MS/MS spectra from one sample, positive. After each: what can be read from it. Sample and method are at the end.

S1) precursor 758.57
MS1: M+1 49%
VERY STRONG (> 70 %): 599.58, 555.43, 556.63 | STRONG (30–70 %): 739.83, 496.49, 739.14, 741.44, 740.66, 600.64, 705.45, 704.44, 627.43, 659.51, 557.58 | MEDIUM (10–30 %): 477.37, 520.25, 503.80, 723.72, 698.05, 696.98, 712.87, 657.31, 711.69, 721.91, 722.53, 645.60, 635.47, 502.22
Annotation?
Ion formula probably C42H81NO8P+. This spectrum alone may not be enough to confirm it. Observed at 3051 s. CE 35.

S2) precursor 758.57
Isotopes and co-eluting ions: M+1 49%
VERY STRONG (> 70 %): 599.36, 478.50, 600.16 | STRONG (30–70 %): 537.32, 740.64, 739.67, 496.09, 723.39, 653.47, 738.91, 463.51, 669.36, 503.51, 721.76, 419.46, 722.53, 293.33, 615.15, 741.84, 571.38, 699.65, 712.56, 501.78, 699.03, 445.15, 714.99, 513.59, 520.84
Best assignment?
Ion formula probably C42H81NO8P+. This spectrum alone may not be enough to confirm it. Observed at 3047 s. CE 35.

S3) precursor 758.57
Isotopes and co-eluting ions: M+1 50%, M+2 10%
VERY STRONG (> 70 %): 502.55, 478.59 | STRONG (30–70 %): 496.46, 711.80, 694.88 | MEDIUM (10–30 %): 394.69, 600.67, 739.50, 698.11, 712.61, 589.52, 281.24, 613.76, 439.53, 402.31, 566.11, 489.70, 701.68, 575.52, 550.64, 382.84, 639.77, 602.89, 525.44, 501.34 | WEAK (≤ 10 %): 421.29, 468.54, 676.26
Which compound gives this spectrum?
Ion formula probably C42H81NO8P+. This spectrum alone may not be enough to confirm it. Observed at 3024 s. CE 35.

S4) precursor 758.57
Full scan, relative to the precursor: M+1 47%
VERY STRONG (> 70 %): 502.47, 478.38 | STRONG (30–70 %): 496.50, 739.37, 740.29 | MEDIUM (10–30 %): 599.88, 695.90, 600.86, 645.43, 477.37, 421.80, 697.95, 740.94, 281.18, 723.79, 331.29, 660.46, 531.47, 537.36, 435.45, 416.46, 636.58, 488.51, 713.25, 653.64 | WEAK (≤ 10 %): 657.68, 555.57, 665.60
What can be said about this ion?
Ion formula probably C42H81NO8P+. This spectrum alone may not be enough to confirm it. Observed at 3020 s. CE 35.

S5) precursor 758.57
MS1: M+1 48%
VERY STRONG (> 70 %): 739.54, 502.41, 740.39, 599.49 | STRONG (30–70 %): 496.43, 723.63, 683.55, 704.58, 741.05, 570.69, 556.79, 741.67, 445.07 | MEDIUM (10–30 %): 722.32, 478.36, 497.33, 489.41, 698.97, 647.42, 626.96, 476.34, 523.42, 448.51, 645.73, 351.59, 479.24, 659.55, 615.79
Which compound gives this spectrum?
Ion formula probably C42H81NO8P+. This spectrum alone may not be enough to confirm it. Observed at 3044 s. CE 35.

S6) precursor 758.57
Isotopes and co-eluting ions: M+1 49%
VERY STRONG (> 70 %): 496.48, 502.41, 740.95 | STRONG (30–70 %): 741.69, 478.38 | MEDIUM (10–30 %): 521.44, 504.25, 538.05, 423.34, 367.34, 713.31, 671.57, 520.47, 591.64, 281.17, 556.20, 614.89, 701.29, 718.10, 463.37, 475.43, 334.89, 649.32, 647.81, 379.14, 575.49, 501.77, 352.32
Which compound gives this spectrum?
Ion formula probably C42H81NO8P+. This spectrum alone may not be enough to confirm it. Observed at 3048 s. CE 35.

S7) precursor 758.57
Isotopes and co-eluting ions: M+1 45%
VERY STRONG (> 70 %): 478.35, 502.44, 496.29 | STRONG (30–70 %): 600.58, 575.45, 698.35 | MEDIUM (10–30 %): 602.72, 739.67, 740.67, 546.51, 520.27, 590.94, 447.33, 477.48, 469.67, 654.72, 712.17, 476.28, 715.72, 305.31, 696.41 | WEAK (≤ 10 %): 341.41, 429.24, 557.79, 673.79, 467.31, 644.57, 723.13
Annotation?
Ion formula probably C42H81NO8P+. This spectrum alone may not be enough to confirm it. Observed at 3028 s. CE 35.

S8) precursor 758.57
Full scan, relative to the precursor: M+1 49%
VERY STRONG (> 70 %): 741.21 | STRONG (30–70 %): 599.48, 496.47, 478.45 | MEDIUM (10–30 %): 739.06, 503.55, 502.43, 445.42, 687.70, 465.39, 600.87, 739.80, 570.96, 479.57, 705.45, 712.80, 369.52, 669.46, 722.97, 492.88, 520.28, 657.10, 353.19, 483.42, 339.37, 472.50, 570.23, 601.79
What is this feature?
Ion formula probably C42H81NO8P+. This spectrum alone may not be enough to confirm it. Observed at 3035 s. CE 35.

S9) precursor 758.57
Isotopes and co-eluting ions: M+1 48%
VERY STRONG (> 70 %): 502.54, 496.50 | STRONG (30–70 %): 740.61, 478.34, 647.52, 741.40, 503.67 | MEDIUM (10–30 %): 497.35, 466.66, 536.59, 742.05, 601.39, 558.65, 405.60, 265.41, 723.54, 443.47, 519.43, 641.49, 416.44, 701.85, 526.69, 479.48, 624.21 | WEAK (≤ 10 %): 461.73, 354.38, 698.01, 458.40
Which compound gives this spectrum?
Ion formula probably C42H81NO8P+. This spectrum alone may not be enough to confirm it. Observed at 3044 s. CE 35.

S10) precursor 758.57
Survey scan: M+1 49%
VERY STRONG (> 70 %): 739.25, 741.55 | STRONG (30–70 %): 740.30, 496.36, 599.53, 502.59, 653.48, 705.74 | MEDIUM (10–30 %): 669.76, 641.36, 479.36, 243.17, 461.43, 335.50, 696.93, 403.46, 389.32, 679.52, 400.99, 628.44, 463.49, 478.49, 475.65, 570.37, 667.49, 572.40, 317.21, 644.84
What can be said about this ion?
Ion formula probably C42H81NO8P+. This spectrum alone may not be enough to confirm it. Observed at 3040 s. CE 35.

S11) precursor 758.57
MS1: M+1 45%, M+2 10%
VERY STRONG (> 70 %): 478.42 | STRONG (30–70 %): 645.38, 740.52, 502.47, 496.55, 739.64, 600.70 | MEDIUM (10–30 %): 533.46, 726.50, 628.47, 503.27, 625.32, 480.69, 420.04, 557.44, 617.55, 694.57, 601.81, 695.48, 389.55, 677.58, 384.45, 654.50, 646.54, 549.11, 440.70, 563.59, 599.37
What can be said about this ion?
Ion formula probably C42H81NO8P+. This spectrum alone may not be enough to confirm it. Observed at 3022 s. CE 35.

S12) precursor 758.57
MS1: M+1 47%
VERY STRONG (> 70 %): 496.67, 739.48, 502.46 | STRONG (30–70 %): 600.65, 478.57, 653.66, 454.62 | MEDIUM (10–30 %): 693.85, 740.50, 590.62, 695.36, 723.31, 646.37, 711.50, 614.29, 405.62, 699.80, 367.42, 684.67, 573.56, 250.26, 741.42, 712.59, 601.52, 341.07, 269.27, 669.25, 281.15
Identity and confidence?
Ion formula probably C42H81NO8P+. This spectrum alone may not be enough to confirm it. Observed at 3026 s. CE 35.

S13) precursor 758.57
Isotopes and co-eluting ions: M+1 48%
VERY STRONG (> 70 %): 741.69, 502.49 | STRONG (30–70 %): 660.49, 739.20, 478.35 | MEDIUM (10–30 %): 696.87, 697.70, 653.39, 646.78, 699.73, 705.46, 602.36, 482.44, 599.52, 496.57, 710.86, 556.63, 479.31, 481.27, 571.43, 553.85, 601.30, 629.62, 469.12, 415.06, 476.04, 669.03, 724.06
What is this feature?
Ion formula probably C42H81NO8P+. This spectrum alone may not be enough to confirm it. Observed at 3042 s. CE 35.

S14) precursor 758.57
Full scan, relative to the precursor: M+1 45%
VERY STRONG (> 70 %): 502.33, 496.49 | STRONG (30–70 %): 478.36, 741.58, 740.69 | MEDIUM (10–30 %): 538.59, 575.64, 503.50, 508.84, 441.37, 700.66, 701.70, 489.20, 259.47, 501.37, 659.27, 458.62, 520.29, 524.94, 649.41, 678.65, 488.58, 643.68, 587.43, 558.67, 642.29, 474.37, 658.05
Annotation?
Ion formula probably C42H81NO8P+. This spectrum alone may not be enough to confirm it. Observed at 3050 s. CE 35.

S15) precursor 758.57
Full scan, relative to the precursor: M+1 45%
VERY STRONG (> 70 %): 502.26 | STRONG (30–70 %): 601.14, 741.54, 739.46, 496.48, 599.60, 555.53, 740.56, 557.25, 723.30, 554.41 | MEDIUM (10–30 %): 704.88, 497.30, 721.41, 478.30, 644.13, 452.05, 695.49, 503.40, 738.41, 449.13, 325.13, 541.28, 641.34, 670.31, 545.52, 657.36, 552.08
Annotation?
Ion formula probably C42H81NO8P+. This spectrum alone may not be enough to confirm it. Observed at 3049 s. CE 35.

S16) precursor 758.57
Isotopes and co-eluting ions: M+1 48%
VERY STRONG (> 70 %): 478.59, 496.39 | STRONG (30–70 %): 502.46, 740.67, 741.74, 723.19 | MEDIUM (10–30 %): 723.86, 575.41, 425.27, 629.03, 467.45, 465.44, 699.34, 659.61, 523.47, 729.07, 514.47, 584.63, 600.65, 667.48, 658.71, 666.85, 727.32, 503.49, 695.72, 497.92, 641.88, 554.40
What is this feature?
Ion formula probably C42H81NO8P+. This spectrum alone may not be enough to confirm it. Observed at 3046 s. CE 35.

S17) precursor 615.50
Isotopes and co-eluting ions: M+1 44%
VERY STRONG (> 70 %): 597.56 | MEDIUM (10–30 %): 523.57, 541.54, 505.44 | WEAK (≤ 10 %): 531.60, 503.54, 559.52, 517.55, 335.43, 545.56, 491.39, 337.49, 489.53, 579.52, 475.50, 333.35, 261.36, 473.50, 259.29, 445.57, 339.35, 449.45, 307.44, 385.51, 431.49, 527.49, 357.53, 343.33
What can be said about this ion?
Ion formula probably C39H67O5+. This spectrum alone may not be enough to confirm it. Observed at 3021 s. CE 35.

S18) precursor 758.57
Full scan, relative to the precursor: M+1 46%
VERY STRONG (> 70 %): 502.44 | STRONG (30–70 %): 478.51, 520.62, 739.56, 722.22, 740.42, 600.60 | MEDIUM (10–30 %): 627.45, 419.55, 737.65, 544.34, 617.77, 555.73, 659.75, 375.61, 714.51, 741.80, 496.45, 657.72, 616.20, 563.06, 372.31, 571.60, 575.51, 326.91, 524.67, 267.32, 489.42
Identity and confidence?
Ion formula probably C42H81NO8P+. This spectrum alone may not be enough to confirm it. Observed at 3031 s. CE 35.

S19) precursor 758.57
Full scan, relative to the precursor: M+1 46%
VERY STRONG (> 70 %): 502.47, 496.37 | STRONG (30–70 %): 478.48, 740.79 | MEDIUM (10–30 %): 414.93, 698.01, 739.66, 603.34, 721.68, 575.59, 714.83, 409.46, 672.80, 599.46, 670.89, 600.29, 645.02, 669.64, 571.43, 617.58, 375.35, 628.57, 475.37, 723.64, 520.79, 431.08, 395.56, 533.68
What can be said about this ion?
Ion formula probably C42H81NO8P+. This spectrum alone may not be enough to confirm it. Observed at 3033 s. CE 35.

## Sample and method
Listed for the study as a whole: Medicago truncatula, blank sample
Mass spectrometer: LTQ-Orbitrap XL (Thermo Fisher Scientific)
Sample: tissue: shoot; treatment: 13C-labeled; organism: Medicago truncatula
Study: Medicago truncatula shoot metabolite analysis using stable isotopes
